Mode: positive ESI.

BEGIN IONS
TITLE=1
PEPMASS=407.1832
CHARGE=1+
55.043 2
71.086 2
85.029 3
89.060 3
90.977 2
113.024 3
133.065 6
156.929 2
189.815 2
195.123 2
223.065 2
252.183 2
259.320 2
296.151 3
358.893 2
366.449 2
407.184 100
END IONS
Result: Best ion formula, uncertain: C23H28NaO5+. This ion alone may not settle the call. It comes off at 5.2 min.

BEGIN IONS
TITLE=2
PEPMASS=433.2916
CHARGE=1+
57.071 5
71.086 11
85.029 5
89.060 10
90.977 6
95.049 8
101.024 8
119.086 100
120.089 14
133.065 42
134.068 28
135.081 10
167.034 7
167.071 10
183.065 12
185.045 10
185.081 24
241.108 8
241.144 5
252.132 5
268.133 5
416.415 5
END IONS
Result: Fragments with one fitting formula: 135.081 C9H11O+, 119.086 C9H11+, 101.024 C4H5O3+, 95.049 C6H7O+, 89.060 C4H9O2+, 85.029 C4H5O2+, 71.086 C5H11+. Formula candidates: C21H41N2O7+ 0.49. It comes off at 5.3 min.

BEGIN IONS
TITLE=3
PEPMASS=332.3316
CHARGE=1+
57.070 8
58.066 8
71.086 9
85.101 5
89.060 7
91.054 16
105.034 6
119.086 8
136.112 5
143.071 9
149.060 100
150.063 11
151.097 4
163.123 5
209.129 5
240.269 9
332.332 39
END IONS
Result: The ion is C23H42N+. Much of the strong signal is not assigned to this ion. It comes off at 5.3 min.

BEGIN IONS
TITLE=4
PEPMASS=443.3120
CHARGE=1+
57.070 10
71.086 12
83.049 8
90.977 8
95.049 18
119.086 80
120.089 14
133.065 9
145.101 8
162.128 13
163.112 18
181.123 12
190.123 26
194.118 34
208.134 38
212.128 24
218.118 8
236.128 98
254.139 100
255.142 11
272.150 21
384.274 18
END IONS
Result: Formula candidates: C23H43N2O6+ 0.72. Assuming C23H43N2O6+: fragment formulas: 384.274 C21H38NO5+, 272.150 C13H22NO5+, 254.139 C13H20NO4+, 236.128 C13H18NO3+, 218.118 C13H16NO2+, 212.128 C11H18NO3+, 208.134 C12H18NO2+, 194.118 C11H16NO2+, 190.123 C12H16NO+, 181.123 C11H17O2+, 163.112 C11H15O+, 162.128 C11H16N+, 145.101 C11H13+, 133.065 C9H9O+, 119.086 C9H11+, 95.049 C6H7O+, 83.049 C5H7O+, 71.086 C5H11+, 57.070 C4H9+. It comes off at 5.3 min.

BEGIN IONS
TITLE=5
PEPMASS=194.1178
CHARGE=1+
58.066 16 C3H8N+ (C8H8O2 lost)
83.930 7
85.946 7
89.060 9
93.070 10 C7H9+ (C4H7NO2 lost)
95.086 4 C7H11+ (C4H5NO2 lost)
102.948 4
103.956 4
107.086 4 C8H11+ (C3H5NO2 lost)
113.941 6
119.951 5
125.965 11
126.972 11
130.017 5
131.951 15
135.044 60 C8H7O2+ (C3H9N lost)
135.117 42 C10H15+ (CHNO2 lost)
136.048 6
149.962 17
154.967 4
172.978 16
194.118 100 C11H16NO2+ precursor
END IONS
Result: Ion C11H16NO2+, likely [M+H]+ of C11H15NO2; structure open. This scan alone may not settle the call. It comes off at 5.3 min.
Chance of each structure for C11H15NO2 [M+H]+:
  1,3-Benzodioxolylbutanamine, CCC(N)Cc1ccc2c(c1)OCO2 (0.10)
  CNC(C)Cc1cccc(C(=O)O)c1 (in silico) (0.03)
  something else (0.87)

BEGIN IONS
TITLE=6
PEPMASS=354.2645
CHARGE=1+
57.070 22 C4H9+
71.086 15 C5H11+
107.086 9 C8H11+
109.101 10 C8H13+
127.039 9 C6H7O3+
136.112 9 C9H14N+
137.096 8 C9H13O+
152.107 12 C9H14NO+
162.092 17 C10H12NO+ (C10H24O3 lost)
165.091 8 C10H13O2+ (C10H23NO2 lost)
180.102 49 C10H14NO2+ (C10H22O2 lost)
182.118 50 C10H16NO2+ (C10H20O2 lost)
183.102 8 C10H15O3+ (C10H21NO lost)
190.087 8 C11H12NO2+ (C9H24O2 lost)
200.128 47 C10H18NO3+ (C10H18O lost)
208.097 100
224.128 20 C12H18NO3+ (C8H18O lost)
226.108 29 C11H16NO4+ (C9H20 lost)
242.139 23 C12H20NO4+ (C8H16 lost)
264.160 10
312.254 33 C18H34NO3+ (C2H2O lost)
354.265 17 C20H36NO4+ precursor
END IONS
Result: Ion C20H36NO4+, likely [M+H]+ of C20H35NO4; structure open. It comes off at 5.3 min.

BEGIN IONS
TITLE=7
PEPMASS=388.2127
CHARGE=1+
90.977 15
93.070 7 C7H9+
105.034 21 C7H5O+
123.117 6 C9H15+
133.102 6 C10H13+
149.045 9 C5H9O5+
163.076 100 C10H11O2+
164.079 8
167.056 12
171.065 6 C8H11O4+
194.118 7 C11H16NO2+ (C11H14O3 lost)
195.101 5 C11H15O3+ (C11H15NO2 lost)
197.081 11 C10H13O4+ (C12H17NO lost)
199.096 12 C10H15O4+ (C12H15NO lost)
223.064 26
223.097 14 C12H15O4+ (C10H15NO lost)
225.043 18
266.921 6
299.062 17
307.117 6
347.210 19 C20H29NO4+•
348.214 8
END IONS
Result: Best ion formula, uncertain: C22H30NO5+. It comes off at 5.3 min.

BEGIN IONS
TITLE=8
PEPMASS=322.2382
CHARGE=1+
55.055 10 C4H7+
57.070 51 C4H9+
69.070 20 C5H9+
71.086 27 C5H11+
81.070 9 C6H9+
83.086 12 C6H11+
85.101 11 C6H13+
89.060 39
95.086 19 C7H11+
109.101 28 C8H13+
121.102 10 C9H13+
123.081 9 C8H11O+ (C11H21NO2 lost)
133.086 13
135.117 14 C10H15+ (C9H17NO3 lost)
149.133 10 C11H17+ (C8H15NO3 lost)
151.097 36
191.106 9 C12H15O2+ (C7H17NO lost)
210.076 9
219.102 9
293.175 100
305.248 12
309.197 58
END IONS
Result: Ion C19H32NO3+, likely [M+NH4]+ of C19H28O3; structure open. It comes off at 5.3 min.

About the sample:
Source: Mus musculus
MS platform: Q Exactive
Method: C18 positive mode DDA Q Exactive
Data set: Maternal Infant Mouse Antibiotics
